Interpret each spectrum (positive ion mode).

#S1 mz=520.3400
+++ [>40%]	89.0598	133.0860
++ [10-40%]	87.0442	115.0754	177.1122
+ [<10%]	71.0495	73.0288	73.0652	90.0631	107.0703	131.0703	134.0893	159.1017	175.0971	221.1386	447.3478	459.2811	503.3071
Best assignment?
Small ions: 89.0598 C4H9O2+, 87.0442 C4H7O2+. Formula candidates: C26H51NO7P+ 0.39. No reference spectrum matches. RT = 2.0 min

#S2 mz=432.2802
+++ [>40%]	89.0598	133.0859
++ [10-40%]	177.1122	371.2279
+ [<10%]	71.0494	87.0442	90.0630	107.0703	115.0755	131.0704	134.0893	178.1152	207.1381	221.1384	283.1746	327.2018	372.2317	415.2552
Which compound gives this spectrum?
Likely Nonaethylene glycol, OCCOCCOCCOCCOCCOCCOCCOCCOCCO (C18H38O10, [M+NH4]+). Likely class: Organooxygen compounds. RT = 1.8 min.
Possible structures for C18H38O10 [M+NH4]+ (probability): Nonaethylene glycol, OCCOCCOCCOCCOCCOCCOCCOCCOCCO (87%); none of these (13%)
Peak formulas, by exact mass: 87.0442 = C4H7O2+; 89.0598 = C4H9O2+ (*CCOCCO); 115.0755 = C6H11O2+; 133.0859 = C6H13O3+ (*CCOCCOCCO); 177.1122 = C8H17O4+ (*CCOCCOCCOCCO); 371.2279 = C16H35O9+ (*OCCOCCOCCOCCOCCOCCOCCOCCO)

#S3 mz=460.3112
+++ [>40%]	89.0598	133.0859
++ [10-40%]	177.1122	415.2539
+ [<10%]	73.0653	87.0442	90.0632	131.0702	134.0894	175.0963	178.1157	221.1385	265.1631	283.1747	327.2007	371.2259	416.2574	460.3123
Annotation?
[M+NH4]+ of C20H42O10; best candidate, uncertain: PEG-10EO, CCOCCOCCOCCOCCOCCOCCOCCOCCOCCO. Likely class: Organooxygen compounds. RT = 1.9 min.
Possible structures for C20H42O10 [M+NH4]+ (probability): PEG-10EO, CCOCCOCCOCCOCCOCCOCCOCCOCCOCCO (55%); none of these (45%)
Peak formulas, by exact mass: 87.0442 = C4H7O2+; 89.0598 = C4H9O2+; 133.0859 = C6H13O3+; 177.1122 = C8H17O4+; 221.1385 = C10H21O5+; 415.2539 = C18H39O10+ (C2H7N lost); 460.3123 = C20H46NO10+ precursor

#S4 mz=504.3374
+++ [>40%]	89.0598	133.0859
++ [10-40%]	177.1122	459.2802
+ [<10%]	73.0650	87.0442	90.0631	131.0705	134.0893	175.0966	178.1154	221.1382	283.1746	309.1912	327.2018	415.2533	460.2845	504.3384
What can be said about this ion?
[M+NH4]+ of C22H46O11; best candidate, uncertain: CCOCCOCCOCCOCCOCCOCCOCCOCCOCCOCCO. Likely class: Organooxygen compounds. RT = 2.0 min.
Possible structures for C22H46O11 [M+NH4]+ (probability): CCOCCOCCOCCOCCOCCOCCOCCOCCOCCOCCO (64%); OCCOCCOCCOCCOCCCCOCCOCCOCCOCCOCCO (3%); none of these (33%)
Peak formulas, by exact mass: 87.0442 = C4H7O2+; 89.0598 = C4H9O2+; 133.0859 = C6H13O3+; 177.1122 = C8H17O4+; 459.2802 = C20H43O11+ (C2H7N lost); 504.3384 = C22H50NO11+ precursor

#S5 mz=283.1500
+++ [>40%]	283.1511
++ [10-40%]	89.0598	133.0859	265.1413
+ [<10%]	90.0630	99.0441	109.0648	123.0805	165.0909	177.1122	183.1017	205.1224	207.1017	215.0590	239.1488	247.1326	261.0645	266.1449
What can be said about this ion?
Tentative composition C13H24NaO5+. This scan alone may not settle the call. RT = 1.8 min.
Peak formulas, by exact mass: 89.0598 = C4H9O2+ (C9H15NaO3 lost); 99.0441 = C5H7O2+ (C8H17NaO3 lost); 109.0648 = C7H9O+ (C6H15NaO4 lost); 123.0805 = C8H11O+ (C5H13NaO4 lost); 133.0859 = C6H13O3+ (C7H11NaO2 lost); 165.0909 = C10H13O2+ (C3H11NaO3 lost); 177.1122 = C8H17O4+ (C5H7NaO lost); 183.1017 = C10H15O3+ (C3H9NaO2 lost); 205.1224 = C13H17O2+ (H7NaO3 lost); 265.1413 = C13H22NaO4+ (H2O lost); 283.1511 = C13H24NaO5+ precursor

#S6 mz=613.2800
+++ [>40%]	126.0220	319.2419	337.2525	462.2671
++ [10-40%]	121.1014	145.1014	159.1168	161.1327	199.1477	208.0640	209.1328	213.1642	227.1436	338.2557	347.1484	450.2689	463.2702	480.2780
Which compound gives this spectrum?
Likely formula C26H45NO10S2 ([M+NH4]+, ion C26H49N2O10S2+). Likely class: Steroids and steroid derivatives. RT = 1.9 min.
Possible structures for C26H45NO10S2 [M+NH4]+ (probability): CC(CCC(=O)NCCS(=O)(=O)O)C1CCC2C3C(OS(=O)(=O)O)C(O)C4CC(O)CCC4(C)C3CCC12C (14%); none of these (86%)
Peak formulas, by exact mass: 126.0220 = C2H8NO3S+; 145.1014 = C11H13+; 159.1168 = C12H15+; 161.1327 = C12H17+; 199.1477 = C15H19+; 208.0640 = C7H14NO4S+; 213.1642 = C16H21+; 227.1436 = C16H19O+; 347.1484 = C11H27N2O8S+; 462.2671 = C22H40NO9+ (C4H9NOS2 lost); 480.2780 = C22H42NO10+ (C4H7NS2 lost)

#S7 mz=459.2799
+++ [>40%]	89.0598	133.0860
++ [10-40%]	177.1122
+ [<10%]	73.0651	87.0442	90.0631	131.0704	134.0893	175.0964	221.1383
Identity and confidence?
Likely decaethylene glycol, OCCOCCOCCOCCOCCOCCOCCOCCOCCOCCO (C20H42O11, [M+H]+). Likely class: Organooxygen compounds. RT = 2.0 min.
Possible structures for C20H42O11 [M+H]+ (probability): decaethylene glycol, OCCOCCOCCOCCOCCOCCOCCOCCOCCOCCO (78%); none of these (22%)
Peak formulas, by exact mass: 87.0442 = C4H7O2+; 89.0598 = C4H9O2+ (*CCOCCO); 133.0860 = C6H13O3+ (*CCOCCOCCO); 177.1122 = C8H17O4+ (*CCOCCOCCOCCO)

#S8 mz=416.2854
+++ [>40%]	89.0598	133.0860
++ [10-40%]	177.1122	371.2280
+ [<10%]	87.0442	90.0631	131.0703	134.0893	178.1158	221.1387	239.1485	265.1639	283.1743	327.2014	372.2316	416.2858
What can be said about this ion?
Likely formula C18H38O9 ([M+NH4]+, ion C18H42NO9+). Likely class: Organooxygen compounds. RT = 1.8 min.
Possible structures for C18H38O9 [M+NH4]+ (probability): 3,6,9,12,15,18,21,24-octaoxahexacosan-1-ol, CCOCCOCCOCCOCCOCCOCCOCCOCCO (41%); none of these (59%)
Peak formulas, by exact mass: 89.0598 = C4H9O2+; 133.0860 = C6H13O3+; 177.1122 = C8H17O4+; 221.1387 = C10H21O5+ (C8H21NO4 lost); 371.2280 = C16H35O9+ (C2H7N lost); 416.2858 = C18H42NO9+ precursor

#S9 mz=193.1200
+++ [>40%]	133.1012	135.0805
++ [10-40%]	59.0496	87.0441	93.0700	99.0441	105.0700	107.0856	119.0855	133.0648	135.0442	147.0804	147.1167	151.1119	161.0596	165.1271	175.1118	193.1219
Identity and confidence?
Likely formula C12H16O2 ([M+H]+, ion C12H17O2+). RT = 1.8 min.
Peak formulas, by exact mass: 59.0496 = C3H7O+ (C9H10O lost); 87.0441 = C4H7O2+ (C8H10 lost); 93.0700 = C7H9+ (C5H8O2 lost); 99.0441 = C5H7O2+ (C7H10 lost); 105.0700 = C8H9+ (C4H8O2 lost); 107.0856 = C8H11+ (C4H6O2 lost); 119.0855 = C9H11+ (C3H6O2 lost); 133.0648 = C9H9O+ (C3H8O lost); 133.1012 = C10H13+ (C2H4O2 lost); 135.0442 = C8H7O2+ (C4H10 lost); 135.0805 = C9H11O+ (C3H6O lost); 147.0804 = C10H11O+ (C2H6O lost); 147.1167 = C11H15+ (CH2O2 lost); 151.1119 = C10H15O+ (C2H2O lost); 165.1271 = C11H17O+ (CO lost); 175.1118 = C12H15O+ (H2O lost); 193.1219 = C12H17O2+ precursor

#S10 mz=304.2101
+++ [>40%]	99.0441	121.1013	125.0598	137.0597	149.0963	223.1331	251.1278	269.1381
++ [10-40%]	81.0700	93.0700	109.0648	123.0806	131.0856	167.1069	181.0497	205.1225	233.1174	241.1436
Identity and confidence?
Small ions: 131.0856 C10H11+, 93.0700 C7H9+, 81.0700 C6H9+. No formula scored well. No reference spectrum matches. RT = 1.9 min

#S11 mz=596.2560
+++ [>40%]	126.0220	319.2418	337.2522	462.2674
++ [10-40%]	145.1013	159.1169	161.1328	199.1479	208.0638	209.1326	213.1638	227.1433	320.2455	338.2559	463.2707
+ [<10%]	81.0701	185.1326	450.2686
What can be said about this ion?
Tentatively 3-Sulfocholyltaurine, CC(CCC(=O)NCCS(=O)(=O)O)C1CCC2C3C(O)CC4CC(OS(=O)(=O)O)CCC4(C)C3CC(O)C12C or a related isomer (C26H45NO10S2, [M+H]+). Likely class: Steroids and steroid derivatives. RT = 1.9 min.
Possible structures for C26H45NO10S2 [M+H]+ (probability): 3-Sulfocholyltaurine, CC(CCC(=O)NCCS(=O)(=O)O)C1CCC2C3C(O)CC4CC(OS(=O)(=O)O)CCC4(C)C3CC(O)C12C (31%); CC(CCC(=O)NCCS(=O)(=O)O)C1CCC2C3C(OS(=O)(=O)O)CC4CC(O)CCC4(C)C3CC(O)C12C (12%); CC(CCC(=O)NCCS(=O)(=O)O)C1CCC2C3C(OS(=O)(=O)O)C(O)C4CC(O)CCC4(C)C3CCC12C (4%); none of these (53%)
Peak formulas, by exact mass: 81.0701 = C6H9+; 126.0220 = C2H8NO3S+; 145.1013 = C11H13+; 159.1169 = C12H15+; 161.1328 = C12H17+; 185.1326 = C14H17+; 199.1479 = C15H19+; 208.0638 = C7H14NO4S+; 209.1326 = C16H17+; 213.1638 = C16H21+; 227.1433 = C16H19O+; 319.2418 = C24H31+; 337.2522 = C24H33O+; 462.2674 = C22H40NO9+ (C4H6OS2 lost)

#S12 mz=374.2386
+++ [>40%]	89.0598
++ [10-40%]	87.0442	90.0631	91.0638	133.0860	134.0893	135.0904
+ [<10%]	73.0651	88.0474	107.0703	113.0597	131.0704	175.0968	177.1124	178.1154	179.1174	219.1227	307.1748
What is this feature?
Small ions: 89.0598 C4H9O2+, 87.0442 C4H7O2+. No formula scored well. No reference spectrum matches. RT = 1.8 min

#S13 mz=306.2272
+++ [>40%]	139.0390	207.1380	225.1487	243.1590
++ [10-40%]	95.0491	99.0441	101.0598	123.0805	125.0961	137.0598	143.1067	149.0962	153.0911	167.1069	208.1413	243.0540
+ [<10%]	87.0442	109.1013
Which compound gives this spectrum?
Likely formula C15H28O5 ([M+NH4]+, ion C15H32NO5+). This scan alone may not settle the call. RT = 1.9 min.
Peak formulas, by exact mass: 87.0442 = C4H7O2+; 95.0491 = C6H7O+; 99.0441 = C5H7O2+; 101.0598 = C5H9O2+; 109.1013 = C8H13+ (C7H19NO5 lost); 123.0805 = C8H11O+ (C7H21NO4 lost); 125.0961 = C8H13O+ (C7H19NO4 lost); 137.0598 = C8H9O2+ (C7H23NO3 lost); 139.0390 = C7H7O3+ (C8H25NO2 lost); 143.1067 = C8H15O2+ (C7H17NO3 lost); 149.0962 = C10H13O+ (C5H19NO4 lost); 153.0911 = C9H13O2+ (C6H19NO3 lost); 167.1069 = C10H15O2+ (C5H17NO3 lost); 207.1380 = C13H19O2+ (C2H13NO3 lost); 225.1487 = C13H21O3+ (C2H11NO2 lost); 243.1590 = C13H23O4+ (C2H9NO lost)

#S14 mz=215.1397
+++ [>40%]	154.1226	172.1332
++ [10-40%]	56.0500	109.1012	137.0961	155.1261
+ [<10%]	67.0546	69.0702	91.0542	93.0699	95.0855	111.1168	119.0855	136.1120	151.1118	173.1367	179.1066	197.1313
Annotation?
Likely Dethiobiotin, CC1NC(=O)NC1CCCCCC(=O)O (C10H18N2O3, [M+H]+). RT = 2.0 min.
Possible structures for C10H18N2O3 [M+H]+ (probability): Dethiobiotin, CC1NC(=O)NC1CCCCCC(=O)O (78%); none of these (22%)
Peak formulas, by exact mass: 56.0500 = C3H6N+ (C7H13NO3 lost); 67.0546 = C5H7+ (C5H12N2O3 lost); 69.0702 = C5H9+ (C5H10N2O3 lost); 95.0855 = C7H11+ (C3H8N2O3 lost); 109.1012 = C8H13+ (C2H6N2O3 lost); 119.0855 = C9H11+ (CH8N2O3 lost); 137.0961 = C9H13O+ (CH6N2O2 lost); 154.1226 = C9H16NO+ (CH3NO2 lost); 172.1332 = C9H18NO2+ (HNCO lost)

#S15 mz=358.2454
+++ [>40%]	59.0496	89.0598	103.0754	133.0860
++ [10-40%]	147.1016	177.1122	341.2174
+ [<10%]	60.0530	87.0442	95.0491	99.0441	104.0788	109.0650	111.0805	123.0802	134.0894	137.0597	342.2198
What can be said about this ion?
Likely COCCOCCOCCOCCOCCOCCOCCO (C15H32O8, [M+NH4]+). Likely class: Organooxygen compounds. RT = 1.9 min.
Possible structures for C15H32O8 [M+NH4]+ (probability): COCCOCCOCCOCCOCCOCCOCCO (77%); none of these (23%)
Peak formulas, by exact mass: 59.0496 = C3H7O+; 89.0598 = C4H9O2+; 95.0491 = C6H7O+; 99.0441 = C5H7O2+; 103.0754 = C5H11O2+ (*CCOCCOC); 133.0860 = C6H13O3+; 147.1016 = C7H15O3+ (*CCOCCOCCOC); 177.1122 = C8H17O4+ (C7H19NO4 lost); 341.2174 = C15H33O8+ (NH3 lost)

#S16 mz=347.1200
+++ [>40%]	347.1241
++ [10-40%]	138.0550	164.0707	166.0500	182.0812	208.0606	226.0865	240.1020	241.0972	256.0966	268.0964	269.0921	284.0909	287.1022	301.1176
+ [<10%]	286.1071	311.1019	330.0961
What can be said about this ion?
No formula scored well. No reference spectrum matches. RT = 1.8 min

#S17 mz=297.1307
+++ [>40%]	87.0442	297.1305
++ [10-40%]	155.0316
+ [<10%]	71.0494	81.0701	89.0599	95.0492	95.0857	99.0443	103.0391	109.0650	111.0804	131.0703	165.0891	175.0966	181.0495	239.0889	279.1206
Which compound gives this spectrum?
Likely formula C13H22O6 ([M+Na]+, ion C13H22NaO6+). RT = 1.8 min.
Peak formulas, by exact mass: 71.0494 = C4H7O+; 81.0701 = C6H9+; 87.0442 = C4H7O2+; 89.0599 = C4H9O2+; 95.0492 = C6H7O+; 95.0857 = C7H11+; 99.0443 = C5H7O2+ (C8H15NaO4 lost); 103.0391 = C4H7O3+ (C9H15NaO3 lost); 109.0650 = C7H9O+ (C6H13NaO5 lost); 111.0804 = C7H11O+ (C6H11NaO5 lost); 131.0703 = C6H11O3+ (C7H11NaO3 lost); 155.0316 = C5H8NaO4+ (C8H14O2 lost); 165.0891 = C8H14NaO2+ (C5H8O4 lost); 175.0966 = C8H15O4+ (C5H7NaO2 lost); 239.0889 = C10H16NaO5+ (C3H6O lost); 279.1206 = C13H20NaO5+ (H2O lost); 297.1305 = C13H22NaO6+ precursor

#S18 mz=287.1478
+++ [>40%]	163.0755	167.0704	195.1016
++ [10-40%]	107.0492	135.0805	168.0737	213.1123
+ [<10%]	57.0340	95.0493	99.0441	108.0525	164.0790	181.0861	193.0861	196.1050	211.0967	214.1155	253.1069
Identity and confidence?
Likely formula C14H22O6 ([M+H]+, ion C14H23O6+). RT = 1.8 min.
Possible structures for C14H22O6 [M+H]+ (probability): COc1cc(CCCO)cc(OC)c1OC(CO)CO (14%); none of these (86%)
Peak formulas, by exact mass: 107.0492 = C7H7O+ (C7H16O5 lost); 135.0805 = C9H11O+ (C5H12O5 lost); 167.0704 = C9H11O3+ (C5H12O3 lost); 193.0861 = C11H13O3+ (C3H10O3 lost); 195.1016 = C11H15O3+ (C3H8O3 lost); 211.0967 = C11H15O4+ (C3H8O2 lost); 213.1123 = C11H17O4+ (C3H6O2 lost)

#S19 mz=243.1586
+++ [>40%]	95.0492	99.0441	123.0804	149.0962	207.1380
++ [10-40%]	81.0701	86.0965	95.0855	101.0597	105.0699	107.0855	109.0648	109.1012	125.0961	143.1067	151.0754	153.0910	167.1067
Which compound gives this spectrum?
Losses from the precursor: 2 H2O to 207.1380. Small ions: 109.1012 C8H13+, 107.0855 C8H11+, 95.0855 C7H11+, 86.0965 C5H12N+, 81.0701 C6H9+. No formula scored well. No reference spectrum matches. RT = 1.8 min

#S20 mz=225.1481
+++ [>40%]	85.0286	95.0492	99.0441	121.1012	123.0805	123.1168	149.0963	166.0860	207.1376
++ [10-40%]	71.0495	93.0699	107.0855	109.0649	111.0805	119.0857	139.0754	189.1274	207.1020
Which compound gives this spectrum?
Likely formula C13H20O3 ([M+H]+, ion C13H21O3+). RT = 1.8 min.
Peak formulas, by exact mass: 71.0495 = C4H7O+ (C9H14O2 lost); 85.0286 = C4H5O2+ (C9H16O lost); 93.0699 = C7H9+ (C6H12O3 lost); 95.0492 = C6H7O+ (C7H14O2 lost); 99.0441 = C5H7O2+ (C8H14O lost); 107.0855 = C8H11+ (C5H10O3 lost); 109.0649 = C7H9O+ (C6H12O2 lost); 111.0805 = C7H11O+ (C6H10O2 lost); 119.0857 = C9H11+ (C4H10O3 lost); 123.0805 = C8H11O+ (C5H10O2 lost); 123.1168 = C9H15+ (C4H6O3 lost); 139.0754 = C8H11O2+ (C5H10O lost); 149.0963 = C10H13O+ (C3H8O2 lost); 189.1274 = C13H17O+ (2 H2O lost); 207.1376 = C13H19O2+ (H2O lost)

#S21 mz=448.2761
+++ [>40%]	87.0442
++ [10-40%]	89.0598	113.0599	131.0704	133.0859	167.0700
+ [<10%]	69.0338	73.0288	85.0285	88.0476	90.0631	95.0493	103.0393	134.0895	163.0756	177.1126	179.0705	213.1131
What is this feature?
Tentative composition C18H42NO11+. Another ion of the same compound would help confirm this. RT = 1.9 min.
Peak formulas, by exact mass: 69.0338 = C4H5O+; 73.0288 = C3H5O2+; 85.0285 = C4H5O2+; 87.0442 = C4H7O2+; 89.0598 = C4H9O2+; 95.0493 = C6H7O+; 103.0393 = C4H7O3+; 113.0599 = C6H9O2+; 131.0704 = C6H11O3+; 133.0859 = C6H13O3+; 163.0756 = C10H11O2+; 167.0700 = C9H11O3+; 177.1126 = C8H17O4+; 179.0705 = C10H11O3+; 213.1131 = C11H17O4+

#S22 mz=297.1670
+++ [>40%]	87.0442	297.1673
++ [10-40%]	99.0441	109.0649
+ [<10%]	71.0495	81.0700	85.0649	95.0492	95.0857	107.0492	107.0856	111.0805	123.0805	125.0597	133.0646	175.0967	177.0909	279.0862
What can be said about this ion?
Likely formula C14H26O5 ([M+Na]+, ion C14H26NaO5+). This scan alone may not settle the call. RT = 1.9 min.
Peak formulas, by exact mass: 71.0495 = C4H7O+; 81.0700 = C6H9+; 85.0649 = C5H9O+; 87.0442 = C4H7O2+; 95.0492 = C6H7O+; 95.0857 = C7H11+; 99.0441 = C5H7O2+ (C9H19NaO3 lost); 107.0492 = C7H7O+ (C7H19NaO4 lost); 107.0856 = C8H11+ (C6H15NaO5 lost); 109.0649 = C7H9O+ (C7H17NaO4 lost); 111.0805 = C7H11O+ (C7H15NaO4 lost); 123.0805 = C8H11O+ (C6H15NaO4 lost); 125.0597 = C7H9O2+ (C7H17NaO3 lost); 133.0646 = C9H9O+ (C5H17NaO4 lost); 175.0967 = C8H15O4+ (C6H11NaO lost); 177.0909 = C11H13O2+ (C3H13NaO3 lost); 297.1673 = C14H26NaO5+ precursor

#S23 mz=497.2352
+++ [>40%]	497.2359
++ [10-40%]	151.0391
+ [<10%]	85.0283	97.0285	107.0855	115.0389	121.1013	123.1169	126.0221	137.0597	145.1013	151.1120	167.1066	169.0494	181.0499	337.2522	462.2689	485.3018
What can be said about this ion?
Likely decaethylene glycol, OCCOCCOCCOCCOCCOCCOCCOCCOCCOCCO (C20H42O11, [M+K]+). Likely class: Organooxygen compounds. Another ion of the same compound would help confirm this. RT = 2.0 min.
Peak formulas, by exact mass: 85.0283 = C4H5O2+; 97.0285 = C5H5O2+; 107.0855 = C8H11+; 115.0389 = C5H7O3+; 123.1169 = C9H15+; 137.0597 = C8H9O2+; 145.1013 = C11H13+; 151.0391 = C8H7O3+; 151.1120 = C10H15O+; 167.1066 = C10H15O2+; 169.0494 = C8H9O4+; 181.0499 = C9H9O4+; 497.2359 = C20H42KO11+ precursor

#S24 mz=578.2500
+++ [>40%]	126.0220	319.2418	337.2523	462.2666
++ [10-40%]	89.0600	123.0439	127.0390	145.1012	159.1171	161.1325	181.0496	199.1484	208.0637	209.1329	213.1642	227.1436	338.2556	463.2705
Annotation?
Small ions: 161.1325 C12H17+, 159.1171 C12H15+, 145.1012 C11H13+, 89.0600 C4H9O2+. No formula scored well. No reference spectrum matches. RT = 2.0 min

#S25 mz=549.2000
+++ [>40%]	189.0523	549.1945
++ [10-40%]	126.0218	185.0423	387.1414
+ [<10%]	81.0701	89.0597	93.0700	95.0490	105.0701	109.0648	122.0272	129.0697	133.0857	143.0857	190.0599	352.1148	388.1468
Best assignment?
Small ions: 143.0857 C11H11+, 129.0697 C10H9+, 105.0701 C8H9+, 93.0700 C7H9+, 89.0597 C4H9O2+, 81.0701 C6H9+. No formula scored well. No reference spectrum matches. RT = 1.9 min

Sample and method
Organism: Homo sapiens
Acquired on: Q Exactive
Sample: material: feces; extract: ethanol-water (9:1); method: C18 reverse phase, positive ESI, Q Exactive; time: day 1
